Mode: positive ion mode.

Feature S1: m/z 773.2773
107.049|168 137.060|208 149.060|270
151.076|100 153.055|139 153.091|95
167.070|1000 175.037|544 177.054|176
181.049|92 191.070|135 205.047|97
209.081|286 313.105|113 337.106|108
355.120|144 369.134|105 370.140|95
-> Tentative composition C42H45O14+. Estimated probability 0.81. RT = 3.6 min.
Assigned peaks: 107.049 C7H7O+ | 137.060 C8H9O2+ | 149.060 C9H9O2+ | 151.076 C9H11O2+ | 153.055 C8H9O3+ | 153.091 C9H13O2+ | 167.070 C9H11O3+ | 177.054 C10H9O3+ | 181.049 C9H9O4+ | 191.070 C11H11O3+ | 209.081 C11H13O4+ | 313.105 C18H17O5+ | 337.106 C20H17O5+ | 355.120 C20H19O6+ | 369.134 C21H21O6+

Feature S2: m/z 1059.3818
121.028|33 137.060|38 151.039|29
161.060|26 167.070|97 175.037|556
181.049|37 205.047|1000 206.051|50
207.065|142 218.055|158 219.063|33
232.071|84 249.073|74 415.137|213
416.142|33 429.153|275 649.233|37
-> Tentative composition C53H64NaO21+. Estimated probability 0.58. RT = 3.7 min.
Assigned peaks: 167.070 C9H11O3+ | 175.037 C8H8NaO3+ | 205.047 C9H10NaO4+ | 207.065 C11H11O4+ | 218.055 C10H11NaO4+• | 249.073 C11H14NaO5+

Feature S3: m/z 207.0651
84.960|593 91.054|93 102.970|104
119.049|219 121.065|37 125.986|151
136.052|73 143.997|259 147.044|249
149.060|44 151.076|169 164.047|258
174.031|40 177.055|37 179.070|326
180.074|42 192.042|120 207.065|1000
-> Tentative composition C11H11O4+. Estimated probability 0.71. RT = 3.7 min.
Assigned peaks: 91.054 C7H7+ | 119.049 C8H7O+ (C3H4O3 lost) | 121.065 C8H9O+ (C3H2O3 lost) | 136.052 C8H8O2+• | 147.044 C9H7O2+ (C2H4O2 lost) | 149.060 C9H9O2+ (C2H2O2 lost) | 151.076 C9H11O2+ (C2O2 lost) | 164.047 C9H8O3+• | 177.055 C10H9O3+ (CH2O lost) | 179.070 C10H11O3+ (CO lost) | 192.042 C10H8O4+• | 207.065 precursor

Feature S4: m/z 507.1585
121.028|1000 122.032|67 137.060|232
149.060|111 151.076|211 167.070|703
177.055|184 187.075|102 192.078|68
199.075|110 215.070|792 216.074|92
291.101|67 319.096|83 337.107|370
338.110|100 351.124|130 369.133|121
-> Likely calcium adduct ion: CaC17H31N4O11+. Estimated probability 0.56. RT = 3.7 min

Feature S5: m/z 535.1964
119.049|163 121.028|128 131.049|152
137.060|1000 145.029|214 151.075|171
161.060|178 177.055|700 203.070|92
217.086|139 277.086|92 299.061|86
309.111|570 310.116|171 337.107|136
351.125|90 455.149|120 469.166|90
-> Likely formula C30H30O9 ([M+H]+, ion C30H31O9+). Estimated probability 0.81. RT = 3.8 min.
Assigned peaks: 119.049 C8H7O+ | 121.028 C7H5O2+ | 131.049 C9H7O+ | 137.060 C8H9O2+ | 145.029 C9H5O2+ | 151.075 C9H11O2+ | 161.060 C10H9O2+ | 177.055 C10H9O3+ | 203.070 C12H11O3+ | 217.086 C13H13O3+ | 277.086 C18H13O3+ | 309.111 C19H17O4+ | 337.107 C20H17O5+ | 351.125 C21H19O5+ | 455.149 C28H23O6+ (C2H8O3 lost) | 469.166 C29H25O6+ (CH6O3 lost)
Candidates for C30H30O9 [M+H]+, with the chance of each: COC(=O)C=Cc1ccc(OC(CO)C(Oc2ccc(C=CC(=O)OC)cc2)c2ccc(O)c(OC)c2)cc1 0.17 | not listed 0.83

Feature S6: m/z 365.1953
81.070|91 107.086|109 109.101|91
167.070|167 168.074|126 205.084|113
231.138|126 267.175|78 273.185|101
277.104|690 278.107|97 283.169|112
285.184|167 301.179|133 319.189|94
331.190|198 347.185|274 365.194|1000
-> Likely formula C20H28O6 ([M+H]+, ion C20H29O6+). This scan alone may not settle the call. Estimated probability 0.75. RT = 3.8 min.
Assigned peaks: 81.070 C6H9+ | 107.086 C8H11+ | 109.101 C8H13+ | 167.070 C9H11O3+ | 231.138 C15H19O2+ | 267.175 C19H23O+ (CH6O5 lost) | 273.185 C18H25O2+ (C2H4O4 lost) | 283.169 C19H23O2+ (CH6O4 lost) | 285.184 C19H25O2+ (CH4O4 lost) | 301.179 C19H25O3+ (CH2O2 + H2O lost) | 319.189 C19H27O4+ (CH2O2 lost) | 347.185 C20H27O5+ (H2O lost) | 365.194 precursor

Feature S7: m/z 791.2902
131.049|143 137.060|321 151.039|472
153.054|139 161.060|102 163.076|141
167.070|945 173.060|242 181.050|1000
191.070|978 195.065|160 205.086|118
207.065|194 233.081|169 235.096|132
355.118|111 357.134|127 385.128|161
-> Tentative composition C42H47O15+. Estimated probability 0.83. RT = 3.8 min.
Assigned peaks: 131.049 C9H7O+ | 137.060 C8H9O2+ | 151.039 C8H7O3+ | 153.054 C8H9O3+ | 161.060 C10H9O2+ | 163.076 C10H11O2+ | 167.070 C9H11O3+ | 173.060 C11H9O2+ | 181.050 C9H9O4+ | 191.070 C11H11O3+ | 195.065 C10H11O4+ | 205.086 C12H13O3+ | 207.065 C11H11O4+ | 233.081 C13H13O4+ | 235.096 C13H15O4+ | 355.118 C20H19O6+ | 357.134 C20H21O6+ | 385.128 C21H21O7+

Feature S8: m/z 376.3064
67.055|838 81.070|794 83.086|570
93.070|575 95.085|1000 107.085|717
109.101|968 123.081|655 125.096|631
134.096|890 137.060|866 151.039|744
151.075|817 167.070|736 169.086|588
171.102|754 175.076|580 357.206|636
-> Ranked ion formulas (unconfirmed): C20H42NO5+ 0.70. Top candidate: [M+NH4]+ of C20H38O5. If C20H42NO5+: main product ions: 171.102 C9H15O3+, 169.086 C9H13O3+, 167.070 C9H11O3+, 151.075 C9H11O2+, 137.060 C8H9O2+, 125.096 C8H13O+, 123.081 C8H11O+, 109.101 C8H13+, 107.085 C8H11+, 95.085 C7H11+, 93.070 C7H9+, 83.086 C6H11+, 81.070 C6H9+, 67.055 C5H7+. RT = 3.8 min

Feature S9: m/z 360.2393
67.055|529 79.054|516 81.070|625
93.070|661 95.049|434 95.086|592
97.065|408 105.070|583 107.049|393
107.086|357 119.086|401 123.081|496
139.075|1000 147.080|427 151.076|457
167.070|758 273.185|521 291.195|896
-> Likely formula C18H30O6 ([M+NH4]+, ion C18H34NO6+). Estimated probability 0.75. RT = 3.8 min.
Assigned peaks: 67.055 C5H7+ | 79.054 C6H7+ | 81.070 C6H9+ | 93.070 C7H9+ | 95.049 C6H7O+ | 95.086 C7H11+ | 97.065 C6H9O+ | 105.070 C8H9+ | 107.049 C7H7O+ | 107.086 C8H11+ | 119.086 C9H11+ | 123.081 C8H11O+ | 139.075 C8H11O2+ | 147.080 C10H11O+ | 151.076 C9H11O2+ | 167.070 C9H11O3+

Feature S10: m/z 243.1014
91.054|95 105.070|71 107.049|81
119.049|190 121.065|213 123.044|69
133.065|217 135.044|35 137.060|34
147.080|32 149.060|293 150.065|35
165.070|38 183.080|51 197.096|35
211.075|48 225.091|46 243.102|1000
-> [M+H]+ of C15H14O3; probably Pinostilbene, COc1cc(O)cc(C=Cc2ccc(O)cc2)c1 or a near isomer. Likely class: Stilbenes. Estimated probability 0.79. RT = 3.8 min.
Assigned peaks: 91.054 C7H7+ | 105.070 C8H9+ | 107.049 C7H7O+ | 119.049 C8H7O+ | 121.065 C8H9O+ | 123.044 C7H7O2+ | 133.065 C9H9O+ | 135.044 C8H7O2+ | 137.060 C8H9O2+ | 147.080 C10H11O+ (C5H4O2 lost) | 149.060 C9H9O2+ (C6H6O lost) | 165.070 C13H9+ (C2H6O3 lost) | 183.080 C13H11O+ (C2H4O2 lost) | 197.096 C14H13O+ (CH2O2 lost) | 211.075 C14H11O2+ (CH4O lost) | 225.091 C15H13O2+ (H2O lost) | 243.102 precursor
Candidates for C15H14O3 [M+H]+, with the chance of each: Pinostilbene, COc1cc(O)cc(C=Cc2ccc(O)cc2)c1 0.37 | 3-[2-(2-hydroxyphenyl)ethenyl]-5-methoxyphenol, COc1cc(O)cc(C=Cc2ccccc2O)c1 0.11 | Desoxyrhapontigenin, COc1ccc(C=Cc2cc(O)cc(O)c2)cc1 0.05 | 3-[(E)-2-(3-hydroxyphenyl)ethenyl]-5-methoxyphenol, COc1cc(O)cc(C=Cc2cccc(O)c2)c1 0.03 | not listed 0.44

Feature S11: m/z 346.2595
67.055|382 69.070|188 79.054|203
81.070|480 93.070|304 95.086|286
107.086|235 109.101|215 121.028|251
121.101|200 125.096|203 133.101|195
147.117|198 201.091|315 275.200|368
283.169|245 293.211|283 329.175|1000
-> Likely formula C18H32O5 ([M+NH4]+, ion C18H36NO5+). Estimated probability 0.94. RT = 3.9 min.
Assigned peaks: 69.070 C5H9+ | 79.054 C6H7+ | 81.070 C6H9+ | 93.070 C7H9+ | 95.086 C7H11+ | 107.086 C8H11+ | 109.101 C8H13+ | 121.028 C7H5O2+ | 121.101 C9H13+ | 125.096 C8H13O+ | 133.101 C10H13+ | 147.117 C11H15+ | 275.200 C18H27O2+ (H9NO3 lost) | 293.211 C18H29O3+ (2 H2O + NH3 lost)

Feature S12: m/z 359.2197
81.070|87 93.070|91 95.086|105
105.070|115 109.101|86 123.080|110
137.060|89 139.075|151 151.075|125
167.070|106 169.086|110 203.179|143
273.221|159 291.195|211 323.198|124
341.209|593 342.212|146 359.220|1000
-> Tentative composition C22H31O4+. This spectrum alone may not be enough to confirm it. Estimated probability 0.57. RT = 3.9 min.
Assigned peaks: 81.070 C6H9+ | 93.070 C7H9+ | 95.086 C7H11+ | 105.070 C8H9+ | 109.101 C8H13+ | 123.080 C8H11O+ | 137.060 C8H9O2+ | 139.075 C8H11O2+ | 151.075 C9H11O2+ | 167.070 C9H11O3+ | 169.086 C9H13O3+ | 203.179 C15H23+ | 273.221 C19H29O+ (C3H2O3 lost) | 291.195 C18H27O3+ (C4H4O lost) | 359.220 precursor

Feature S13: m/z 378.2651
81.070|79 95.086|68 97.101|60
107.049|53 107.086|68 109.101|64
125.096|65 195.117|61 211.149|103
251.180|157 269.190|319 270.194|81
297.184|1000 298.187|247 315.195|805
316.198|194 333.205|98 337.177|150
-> Tentative composition C22H36NO4+. Estimated probability 0.61. RT = 3.9 min.
Assigned peaks: 81.070 C6H9+ | 95.086 C7H11+ | 97.101 C7H13+ | 107.049 C7H7O+ | 107.086 C8H11+ | 109.101 C8H13+ | 125.096 C8H13O+ | 195.117 C15H15+ | 251.180 C19H23+ | 269.190 C19H25O+ | 297.184 C20H25O2+ (C2H11NO2 lost) | 315.195 C20H27O3+ (C2H9NO lost) | 333.205 C20H29O4+ (C2H7N lost)

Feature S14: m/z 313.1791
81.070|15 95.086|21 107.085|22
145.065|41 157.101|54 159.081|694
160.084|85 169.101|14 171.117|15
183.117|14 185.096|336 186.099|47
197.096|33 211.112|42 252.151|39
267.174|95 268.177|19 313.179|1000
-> Likely formula C20H24O3 ([M+H]+, ion C20H25O3+). Estimated probability 0.82. RT = 4.0 min.
Assigned peaks: 145.065 C10H9O+ | 157.101 C12H13+ | 159.081 C11H11O+ | 185.096 C13H13O+ | 197.096 C14H13O+ | 211.112 C15H15O+ | 267.174 C19H23O+ (CH2O2 lost) | 313.179 precursor
Candidates, with the chance of each: C=C(C)c1ccc2c(c1)C(=O)CC1C(C)(C(=O)O)CCCC21C as [M+H]+ (in silico) 0.09 | 15-Hydroxy-7-oxodehydroabietic acid, CC(C)(O)c1ccc2c(c1)C(=O)CC1C(C)(C(=O)O)CCCC21C as [M+H-H2O]+ 0.08 | not listed 0.83

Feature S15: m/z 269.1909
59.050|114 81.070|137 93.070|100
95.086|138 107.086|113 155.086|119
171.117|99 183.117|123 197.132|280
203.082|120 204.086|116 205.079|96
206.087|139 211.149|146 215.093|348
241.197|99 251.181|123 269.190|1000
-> Tentative composition C19H25O+. Another ion of the same compound would help confirm this. Estimated probability 0.72. RT = 4.0 min.
Assigned peaks: 59.050 C3H7O+ | 81.070 C6H9+ | 93.070 C7H9+ | 95.086 C7H11+ | 107.086 C8H11+ | 155.086 C12H11+ | 171.117 C13H15+ (C6H10O lost) | 183.117 C14H15+ (C5H10O lost) | 197.132 C15H17+ (C4H8O lost) | 211.149 C16H19+ (C3H6O lost) | 251.181 C19H23+ (H2O lost) | 269.190 precursor

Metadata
Acquired on: Q Exactive
Study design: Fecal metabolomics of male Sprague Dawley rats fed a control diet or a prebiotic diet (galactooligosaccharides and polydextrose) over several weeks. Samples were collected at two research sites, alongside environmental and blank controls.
Run details: run type: medium control; material: bedding
Data set: ONR RatStudy
Keywords: Sleep Deprivation
MassIVE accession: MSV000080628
